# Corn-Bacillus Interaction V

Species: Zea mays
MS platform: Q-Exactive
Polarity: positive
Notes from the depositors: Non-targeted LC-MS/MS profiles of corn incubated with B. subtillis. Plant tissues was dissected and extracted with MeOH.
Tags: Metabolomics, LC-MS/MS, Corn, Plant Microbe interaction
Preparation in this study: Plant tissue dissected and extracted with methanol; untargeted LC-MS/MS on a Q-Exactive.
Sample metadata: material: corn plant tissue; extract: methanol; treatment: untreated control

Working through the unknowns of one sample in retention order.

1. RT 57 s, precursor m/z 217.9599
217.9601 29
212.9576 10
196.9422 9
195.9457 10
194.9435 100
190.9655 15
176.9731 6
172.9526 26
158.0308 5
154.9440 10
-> Likely inorganic or metal-containing ion. Confidence 0.80.

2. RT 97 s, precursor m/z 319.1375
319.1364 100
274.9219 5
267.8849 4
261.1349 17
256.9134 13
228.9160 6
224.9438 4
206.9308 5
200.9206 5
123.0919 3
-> Tentative composition C12H24NaO8+. This scan alone may not settle the call.

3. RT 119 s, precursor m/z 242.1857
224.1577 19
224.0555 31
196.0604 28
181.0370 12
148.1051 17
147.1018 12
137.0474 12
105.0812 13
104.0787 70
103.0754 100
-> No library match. Formula: undetermined. Small ions: 103.0754 C5H11O2+.

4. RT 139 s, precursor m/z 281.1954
265.1469 15
263.1313 7
253.0406 19
234.9635 8
217.1258 9
216.9528 8
177.0927 8
160.1142 16
89.0598 100 C4H9O2+
84.9606 15
-> Tentative composition C13H29O6+. Confidence 0.63.

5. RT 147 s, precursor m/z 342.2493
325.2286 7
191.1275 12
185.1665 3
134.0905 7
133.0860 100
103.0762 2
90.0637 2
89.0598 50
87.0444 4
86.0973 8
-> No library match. Formula: undetermined. Small ions: 133.0860 C6H13O3+, 89.0598 C4H9O2+.

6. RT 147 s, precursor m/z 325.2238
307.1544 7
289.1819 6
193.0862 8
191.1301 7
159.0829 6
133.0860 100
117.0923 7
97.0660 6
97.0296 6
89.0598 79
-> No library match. Ranked ion formulas (unconfirmed): C15H33O7+ (38% of fragment height). Small ions: 133.0860 C6H13O3+, 89.0598 C4H9O2+.

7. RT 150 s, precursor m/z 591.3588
255.9680 6
231.7430 7
223.2089 6
192.9747 8
177.1138 8
149.9483 6
133.0859 71 C6H13O3+
103.0389 57 C4H7O3+
89.0599 100 C4H9O2+
87.0449 11 C4H7O2+
-> Tentative composition C26H55O14+. This ion alone may not settle the call. Confidence 0.69.

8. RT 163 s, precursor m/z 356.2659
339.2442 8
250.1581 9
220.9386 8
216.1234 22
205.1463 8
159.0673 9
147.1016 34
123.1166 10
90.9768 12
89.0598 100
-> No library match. Formula: undetermined. Small ions: 147.1016 C7H15O3+, 123.1166 C9H15+, 89.0598 C4H9O2+.
